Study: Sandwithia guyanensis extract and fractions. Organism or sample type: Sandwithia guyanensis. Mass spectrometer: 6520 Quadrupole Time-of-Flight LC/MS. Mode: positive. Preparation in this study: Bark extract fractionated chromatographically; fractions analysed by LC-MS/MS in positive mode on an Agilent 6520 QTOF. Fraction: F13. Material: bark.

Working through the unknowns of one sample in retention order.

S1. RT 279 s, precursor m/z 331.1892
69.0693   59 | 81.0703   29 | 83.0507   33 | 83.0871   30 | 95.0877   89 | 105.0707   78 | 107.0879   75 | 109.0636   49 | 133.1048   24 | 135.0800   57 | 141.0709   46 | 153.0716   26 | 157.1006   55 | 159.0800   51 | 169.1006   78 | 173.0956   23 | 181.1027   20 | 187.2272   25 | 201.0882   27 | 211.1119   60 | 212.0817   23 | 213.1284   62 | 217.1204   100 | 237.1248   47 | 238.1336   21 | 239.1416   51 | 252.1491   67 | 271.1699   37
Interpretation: Ion formula C20H27O4+; adduct and structure open.

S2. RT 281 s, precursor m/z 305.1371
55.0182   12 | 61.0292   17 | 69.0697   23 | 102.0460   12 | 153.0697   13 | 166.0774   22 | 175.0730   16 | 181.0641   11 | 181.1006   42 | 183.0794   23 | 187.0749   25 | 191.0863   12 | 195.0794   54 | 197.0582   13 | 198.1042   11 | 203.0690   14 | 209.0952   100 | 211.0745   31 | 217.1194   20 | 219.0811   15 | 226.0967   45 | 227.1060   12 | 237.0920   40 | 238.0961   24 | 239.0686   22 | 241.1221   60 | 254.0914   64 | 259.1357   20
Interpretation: Likely formula C17H20O5 ([M+H]+, ion C17H21O5+).

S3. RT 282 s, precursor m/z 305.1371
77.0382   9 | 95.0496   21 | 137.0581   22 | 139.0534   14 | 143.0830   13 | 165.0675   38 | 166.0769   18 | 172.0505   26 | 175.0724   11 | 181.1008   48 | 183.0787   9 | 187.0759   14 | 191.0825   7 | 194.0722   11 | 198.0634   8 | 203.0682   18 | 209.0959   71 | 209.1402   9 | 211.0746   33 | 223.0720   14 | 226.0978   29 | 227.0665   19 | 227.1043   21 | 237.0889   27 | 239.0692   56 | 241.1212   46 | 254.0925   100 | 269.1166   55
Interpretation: Likely formula C17H20O5 ([M+H]+, ion C17H21O5+).

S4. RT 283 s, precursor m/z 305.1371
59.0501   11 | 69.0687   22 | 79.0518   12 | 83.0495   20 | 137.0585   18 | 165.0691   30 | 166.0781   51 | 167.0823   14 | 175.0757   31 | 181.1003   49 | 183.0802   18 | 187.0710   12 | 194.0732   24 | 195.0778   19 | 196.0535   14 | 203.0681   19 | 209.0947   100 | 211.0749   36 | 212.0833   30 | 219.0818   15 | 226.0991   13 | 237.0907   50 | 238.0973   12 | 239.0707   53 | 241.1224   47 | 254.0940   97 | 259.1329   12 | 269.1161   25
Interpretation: Likely formula C17H20O5 ([M+H]+, ion C17H21O5+). (p = 0.94).
Annotated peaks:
- 59.0501: C3H7O+
- 83.0495: C5H7O+
- 165.0691: C13H9+ (C4H12O5 lost)
- 166.0781: C13H10+•
- 175.0757: C11H11O2+ (C6H10O3 lost)
- 181.1003: C14H13+ (C3H8O5 lost)
- 183.0802: C13H11O+ (C4H10O4 lost)
- 194.0732: C14H10O+•
- 211.0749: C14H11O2+ (C3H10O3 lost)
- 212.0833: C14H12O2+•
- 226.0991: C15H14O2+•
- 237.0907: C16H13O2+ (CH8O3 lost)
- 239.0707: C15H11O3+ (C2H10O2 lost)
- 241.1224: C16H17O2+ (CH2O2 + H2O lost)
- 254.0940: C16H14O3+•
- 259.1329: C16H19O3+ (CH2O2 lost)
- 269.1161: C17H17O3+ (2 H2O lost)

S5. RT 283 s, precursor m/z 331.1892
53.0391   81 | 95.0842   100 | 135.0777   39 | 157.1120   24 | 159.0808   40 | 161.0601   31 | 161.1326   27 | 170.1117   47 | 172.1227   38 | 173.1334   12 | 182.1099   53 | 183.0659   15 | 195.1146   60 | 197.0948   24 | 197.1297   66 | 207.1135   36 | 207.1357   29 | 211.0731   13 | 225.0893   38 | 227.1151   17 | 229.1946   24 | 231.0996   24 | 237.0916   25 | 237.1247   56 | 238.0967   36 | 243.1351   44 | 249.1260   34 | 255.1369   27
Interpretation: Ion formula C20H27O4+; adduct and structure open. Some main peaks are unassigned, so the spectrum may be mixed.

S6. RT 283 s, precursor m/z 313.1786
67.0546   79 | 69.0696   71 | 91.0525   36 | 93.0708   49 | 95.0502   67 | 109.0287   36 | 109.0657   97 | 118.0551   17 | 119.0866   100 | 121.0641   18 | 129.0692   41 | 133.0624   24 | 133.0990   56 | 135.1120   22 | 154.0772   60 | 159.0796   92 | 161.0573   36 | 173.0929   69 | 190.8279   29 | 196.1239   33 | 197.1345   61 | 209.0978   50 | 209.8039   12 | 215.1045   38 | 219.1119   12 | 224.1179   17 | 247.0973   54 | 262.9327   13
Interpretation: Likely formula C20H24O3 ([M+H]+, ion C20H25O3+).

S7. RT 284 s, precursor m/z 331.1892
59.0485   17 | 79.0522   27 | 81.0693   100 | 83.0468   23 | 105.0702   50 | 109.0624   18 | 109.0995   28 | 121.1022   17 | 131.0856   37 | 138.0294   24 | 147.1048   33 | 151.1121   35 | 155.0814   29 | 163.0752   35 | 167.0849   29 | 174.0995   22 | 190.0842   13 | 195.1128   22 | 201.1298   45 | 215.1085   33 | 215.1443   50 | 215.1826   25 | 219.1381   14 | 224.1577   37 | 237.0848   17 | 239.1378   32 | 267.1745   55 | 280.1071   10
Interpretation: Ion formula C20H27O4+; adduct and structure open.

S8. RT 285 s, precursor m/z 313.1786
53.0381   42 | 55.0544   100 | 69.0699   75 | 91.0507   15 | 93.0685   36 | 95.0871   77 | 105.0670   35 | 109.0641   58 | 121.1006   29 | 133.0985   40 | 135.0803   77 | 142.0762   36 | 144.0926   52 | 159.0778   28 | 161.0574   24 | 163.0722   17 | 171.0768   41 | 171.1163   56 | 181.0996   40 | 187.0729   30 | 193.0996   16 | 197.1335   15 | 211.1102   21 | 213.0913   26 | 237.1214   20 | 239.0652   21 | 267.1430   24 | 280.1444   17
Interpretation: Ion formula C20H25O3+; adduct and structure open.

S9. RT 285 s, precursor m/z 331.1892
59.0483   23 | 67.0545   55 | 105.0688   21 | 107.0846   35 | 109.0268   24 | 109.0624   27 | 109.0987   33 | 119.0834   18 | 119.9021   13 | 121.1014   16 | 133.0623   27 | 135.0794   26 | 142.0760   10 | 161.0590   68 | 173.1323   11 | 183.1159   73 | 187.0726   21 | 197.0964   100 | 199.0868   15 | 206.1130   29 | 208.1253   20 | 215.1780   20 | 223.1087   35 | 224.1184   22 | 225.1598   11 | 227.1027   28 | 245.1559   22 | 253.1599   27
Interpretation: Ion formula C20H27O4+; adduct and structure open.

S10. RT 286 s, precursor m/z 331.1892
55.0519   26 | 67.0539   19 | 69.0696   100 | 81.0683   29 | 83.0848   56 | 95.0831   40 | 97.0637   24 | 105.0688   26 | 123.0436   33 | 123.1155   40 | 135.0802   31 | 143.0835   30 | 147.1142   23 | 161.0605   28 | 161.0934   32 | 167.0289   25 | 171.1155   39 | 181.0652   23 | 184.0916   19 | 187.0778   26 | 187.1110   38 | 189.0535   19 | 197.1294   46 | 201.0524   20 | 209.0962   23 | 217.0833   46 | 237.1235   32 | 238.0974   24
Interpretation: Likely formula C20H26O4 ([M+H]+, ion C20H27O4+). Some main peaks are unassigned, so the spectrum may be mixed.

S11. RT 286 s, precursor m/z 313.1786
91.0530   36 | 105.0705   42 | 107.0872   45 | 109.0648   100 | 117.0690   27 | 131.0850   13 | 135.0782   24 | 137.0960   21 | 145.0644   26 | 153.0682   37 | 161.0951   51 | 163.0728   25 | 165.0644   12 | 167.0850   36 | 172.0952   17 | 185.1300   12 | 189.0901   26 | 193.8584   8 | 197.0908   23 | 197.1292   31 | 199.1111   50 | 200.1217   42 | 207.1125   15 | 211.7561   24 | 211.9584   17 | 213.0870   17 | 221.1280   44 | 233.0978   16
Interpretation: Ion formula C20H25O3+; adduct and structure open.

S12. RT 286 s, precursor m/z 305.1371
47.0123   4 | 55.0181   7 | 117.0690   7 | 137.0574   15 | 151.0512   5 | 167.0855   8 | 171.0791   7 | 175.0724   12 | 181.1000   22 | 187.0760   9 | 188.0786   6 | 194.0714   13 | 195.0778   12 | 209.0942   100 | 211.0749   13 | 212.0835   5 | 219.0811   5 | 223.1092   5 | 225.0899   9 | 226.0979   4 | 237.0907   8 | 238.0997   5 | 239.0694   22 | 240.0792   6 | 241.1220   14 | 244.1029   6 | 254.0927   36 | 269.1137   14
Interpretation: Ion formula C17H21O5+; adduct and structure open. A better scan would help confirm this.

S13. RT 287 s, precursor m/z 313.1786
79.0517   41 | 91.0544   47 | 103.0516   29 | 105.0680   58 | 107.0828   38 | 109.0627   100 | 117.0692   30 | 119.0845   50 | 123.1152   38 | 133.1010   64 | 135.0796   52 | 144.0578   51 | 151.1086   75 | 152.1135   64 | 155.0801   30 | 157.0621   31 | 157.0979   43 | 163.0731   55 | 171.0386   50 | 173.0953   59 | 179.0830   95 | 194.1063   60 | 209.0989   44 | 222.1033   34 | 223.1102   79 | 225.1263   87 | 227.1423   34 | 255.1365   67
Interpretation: Best ion formula, uncertain: C20H25O3+. Some main peaks are unassigned, so the spectrum may be mixed.

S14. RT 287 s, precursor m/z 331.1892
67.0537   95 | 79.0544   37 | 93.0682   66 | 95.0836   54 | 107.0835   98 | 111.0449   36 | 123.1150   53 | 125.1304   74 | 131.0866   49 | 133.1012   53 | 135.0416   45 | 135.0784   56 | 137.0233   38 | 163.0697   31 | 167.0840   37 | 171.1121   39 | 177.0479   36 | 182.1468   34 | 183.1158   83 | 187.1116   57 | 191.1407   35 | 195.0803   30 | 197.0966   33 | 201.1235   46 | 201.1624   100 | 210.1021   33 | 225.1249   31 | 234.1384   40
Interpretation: Likely formula C20H26O4 ([M+H]+, ion C20H27O4+). Some main peaks are unassigned, so the spectrum may be mixed.

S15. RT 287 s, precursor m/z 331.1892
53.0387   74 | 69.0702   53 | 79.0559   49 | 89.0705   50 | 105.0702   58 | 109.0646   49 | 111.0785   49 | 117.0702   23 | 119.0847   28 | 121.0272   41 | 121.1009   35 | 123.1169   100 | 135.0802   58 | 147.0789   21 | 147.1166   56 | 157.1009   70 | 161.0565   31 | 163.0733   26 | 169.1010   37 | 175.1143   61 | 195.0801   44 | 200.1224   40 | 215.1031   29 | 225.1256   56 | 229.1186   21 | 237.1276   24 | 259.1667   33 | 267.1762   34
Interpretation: Ion formula C20H27O4+; adduct and structure open.

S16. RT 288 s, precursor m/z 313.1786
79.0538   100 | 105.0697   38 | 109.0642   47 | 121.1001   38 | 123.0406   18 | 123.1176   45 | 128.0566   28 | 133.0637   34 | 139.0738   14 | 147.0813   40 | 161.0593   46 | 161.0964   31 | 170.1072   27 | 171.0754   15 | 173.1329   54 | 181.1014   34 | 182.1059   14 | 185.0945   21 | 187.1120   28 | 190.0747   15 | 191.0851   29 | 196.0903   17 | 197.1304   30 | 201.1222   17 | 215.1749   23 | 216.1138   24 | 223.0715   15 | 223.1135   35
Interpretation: Likely formula C20H24O3 ([M+H]+, ion C20H25O3+). (p = 0.72).
Ranked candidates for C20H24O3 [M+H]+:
- Jatrophone, CC1=CC2=CC(C)CC23OC(=C(C)C3=O)CC(C)(C)C=CC1=O, p=13%
- 2-ethyl-3,4-bis(3-methylphenoxy)oxolane, CCC1OCC(Oc2cccc(C)c2)C1Oc1cccc(C)c1, p=4%
- 2-ethyl-3,4-bis(2-methylphenoxy)oxolane, CCC1OCC(Oc2ccccc2C)C1Oc1ccccc1C, p=3%
- other, p=80%
Annotated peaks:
- 79.0538: C6H7+
- 105.0697: C8H9+
- 109.0642: C7H9O+
- 123.1176: C9H15+ (C11H10O3 lost)
- 147.0813: C10H11O+ (C10H14O2 lost)
- 161.0593: C10H9O2+ (C10H16O lost)
- 161.0964: C11H13O+ (C9H12O2 lost)
- 173.1329: C13H17+ (C7H8O3 lost)
- 181.1014: C14H13+ (C6H12O3 lost)
- 187.1120: C13H15O+ (C7H10O2 lost)
- 216.1138: C14H16O2+•

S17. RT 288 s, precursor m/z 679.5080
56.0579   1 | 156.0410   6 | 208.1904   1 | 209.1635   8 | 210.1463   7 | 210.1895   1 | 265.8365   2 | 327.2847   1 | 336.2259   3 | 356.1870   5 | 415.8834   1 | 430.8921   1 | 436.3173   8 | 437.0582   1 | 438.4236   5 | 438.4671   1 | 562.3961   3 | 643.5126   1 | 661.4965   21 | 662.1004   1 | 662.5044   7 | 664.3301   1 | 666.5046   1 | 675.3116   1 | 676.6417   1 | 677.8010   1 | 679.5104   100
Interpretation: Ion formula C36H67N6O6+; adduct and structure open. Likely class: Lactams. A better scan would help confirm this. (p = 0.93).
Annotated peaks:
- 156.0410: C5H6N3O3+
- 209.1635: C10H19N5+•
- 436.3173: C24H42N3O4+
- 438.4236: C32H54+•
- 562.3961: C30H52N5O5+ (C6H15NO lost)
- 679.5104: C36H67N6O6+ precursor

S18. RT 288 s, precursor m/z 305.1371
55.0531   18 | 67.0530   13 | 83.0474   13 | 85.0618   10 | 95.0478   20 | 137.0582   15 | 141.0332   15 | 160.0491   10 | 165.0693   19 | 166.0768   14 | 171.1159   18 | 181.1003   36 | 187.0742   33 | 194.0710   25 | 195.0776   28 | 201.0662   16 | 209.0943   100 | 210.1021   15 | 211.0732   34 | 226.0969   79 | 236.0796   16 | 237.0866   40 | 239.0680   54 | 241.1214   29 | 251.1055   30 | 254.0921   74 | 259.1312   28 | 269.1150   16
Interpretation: Ion formula C17H21O5+; adduct and structure open. A better scan would help confirm this.

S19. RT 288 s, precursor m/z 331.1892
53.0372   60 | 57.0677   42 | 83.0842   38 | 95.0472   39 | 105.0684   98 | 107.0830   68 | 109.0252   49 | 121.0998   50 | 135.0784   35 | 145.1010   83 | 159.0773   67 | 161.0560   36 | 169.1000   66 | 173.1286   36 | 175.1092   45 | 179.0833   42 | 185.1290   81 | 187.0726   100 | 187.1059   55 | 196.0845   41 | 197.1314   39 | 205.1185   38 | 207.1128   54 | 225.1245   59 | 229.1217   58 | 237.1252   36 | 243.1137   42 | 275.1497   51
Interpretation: Ion formula C20H27O4+; adduct and structure open. Some main peaks are unassigned, so the spectrum may be mixed.
